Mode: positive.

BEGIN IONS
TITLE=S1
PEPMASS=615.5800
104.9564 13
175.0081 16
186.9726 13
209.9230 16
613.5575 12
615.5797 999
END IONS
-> Reads as inorganic or metal-containing ion. Elutes at 8.9 min.

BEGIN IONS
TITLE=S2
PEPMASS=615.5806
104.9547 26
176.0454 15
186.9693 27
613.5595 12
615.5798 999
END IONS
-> Reads as inorganic or metal-containing ion. Elutes at 8.9 min.

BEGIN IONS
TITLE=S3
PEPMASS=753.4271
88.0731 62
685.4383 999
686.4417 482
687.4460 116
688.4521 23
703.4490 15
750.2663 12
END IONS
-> Candidate ion formulas, none certain: C40H67O9P2+ (82% of fragment height). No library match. Elutes at 8.4 min.

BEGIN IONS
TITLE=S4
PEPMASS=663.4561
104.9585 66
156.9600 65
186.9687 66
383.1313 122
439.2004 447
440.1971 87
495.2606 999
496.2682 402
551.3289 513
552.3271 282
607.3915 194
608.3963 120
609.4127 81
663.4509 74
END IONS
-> Tentative composition C42H64O4P+. The call may need more than this one scan. Some main peaks are unassigned, so the spectrum may be mixed. Elutes at 8.5 min.

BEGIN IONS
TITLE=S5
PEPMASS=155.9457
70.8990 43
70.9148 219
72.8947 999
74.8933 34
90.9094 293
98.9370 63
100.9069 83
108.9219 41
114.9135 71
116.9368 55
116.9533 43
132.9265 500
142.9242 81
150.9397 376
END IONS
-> Reads as inorganic or metal-containing ion. Elutes at 9.5 min.

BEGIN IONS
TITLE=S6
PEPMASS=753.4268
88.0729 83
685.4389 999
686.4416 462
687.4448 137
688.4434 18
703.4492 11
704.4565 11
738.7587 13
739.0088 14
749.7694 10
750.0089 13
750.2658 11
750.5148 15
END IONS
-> Candidate ion formulas, none certain: C40H67O9P2+ (65% of fragment height). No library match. Elutes at 8.3 min.

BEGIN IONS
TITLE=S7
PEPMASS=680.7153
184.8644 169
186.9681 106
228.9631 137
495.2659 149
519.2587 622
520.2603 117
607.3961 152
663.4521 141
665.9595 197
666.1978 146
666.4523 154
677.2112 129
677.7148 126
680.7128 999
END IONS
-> Reads as inorganic or metal-containing ion. A better scan would help confirm this. Elutes at 7.2 min.

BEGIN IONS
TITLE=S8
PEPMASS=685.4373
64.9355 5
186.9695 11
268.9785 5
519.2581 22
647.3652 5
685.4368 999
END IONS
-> Tentative composition C42H63NaO4P+. Another ion of the same compound would help confirm this. Elutes at 8.1 min.

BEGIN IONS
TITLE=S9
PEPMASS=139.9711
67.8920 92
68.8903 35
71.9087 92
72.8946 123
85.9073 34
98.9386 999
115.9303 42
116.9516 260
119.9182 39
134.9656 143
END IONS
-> Reads as inorganic or metal-containing ion. Elutes at 9.7 min.

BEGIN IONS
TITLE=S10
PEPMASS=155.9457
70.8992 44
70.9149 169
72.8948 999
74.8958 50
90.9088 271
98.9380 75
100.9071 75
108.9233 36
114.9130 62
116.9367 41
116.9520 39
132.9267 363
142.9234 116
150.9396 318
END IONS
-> Reads as inorganic or metal-containing ion. Elutes at 9.5 min.

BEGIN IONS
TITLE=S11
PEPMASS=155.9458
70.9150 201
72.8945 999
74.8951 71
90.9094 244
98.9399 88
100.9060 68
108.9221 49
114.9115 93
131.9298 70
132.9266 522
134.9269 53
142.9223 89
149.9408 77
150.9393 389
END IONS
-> Reads as inorganic or metal-containing ion. Elutes at 9.5 min.

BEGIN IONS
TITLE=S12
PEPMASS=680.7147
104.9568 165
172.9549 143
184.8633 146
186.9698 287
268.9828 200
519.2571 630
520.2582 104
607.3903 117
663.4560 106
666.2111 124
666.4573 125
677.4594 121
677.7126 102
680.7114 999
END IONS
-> Reads as inorganic or metal-containing ion. Elutes at 7.3 min.

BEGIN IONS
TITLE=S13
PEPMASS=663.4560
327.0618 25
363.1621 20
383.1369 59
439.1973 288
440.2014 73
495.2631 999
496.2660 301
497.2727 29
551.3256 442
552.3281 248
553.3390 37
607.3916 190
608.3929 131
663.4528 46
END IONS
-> Tentative composition C42H64O4P+. The call may need more than this one scan. Elutes at 8.4 min.

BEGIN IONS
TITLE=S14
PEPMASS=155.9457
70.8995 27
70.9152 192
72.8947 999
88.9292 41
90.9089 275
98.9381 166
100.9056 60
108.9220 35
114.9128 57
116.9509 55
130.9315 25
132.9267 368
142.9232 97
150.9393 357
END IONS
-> Reads as inorganic or metal-containing ion. Elutes at 9.6 min.

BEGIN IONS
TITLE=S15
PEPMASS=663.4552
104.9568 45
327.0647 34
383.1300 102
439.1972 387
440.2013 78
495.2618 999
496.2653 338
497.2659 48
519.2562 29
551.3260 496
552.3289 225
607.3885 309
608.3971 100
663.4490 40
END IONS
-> Tentative composition C42H64O4P+. The call may need more than this one scan. Elutes at 8.4 min.

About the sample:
Source: Paenibacillus
Acquired on: impact HD
Study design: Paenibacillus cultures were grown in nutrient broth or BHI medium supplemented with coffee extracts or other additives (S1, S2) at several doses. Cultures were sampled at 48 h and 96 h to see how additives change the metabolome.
Treatment: coffee extract
Material: bacterial culture extract
Medium: Nutrient Broth
Time: 96 h
Project: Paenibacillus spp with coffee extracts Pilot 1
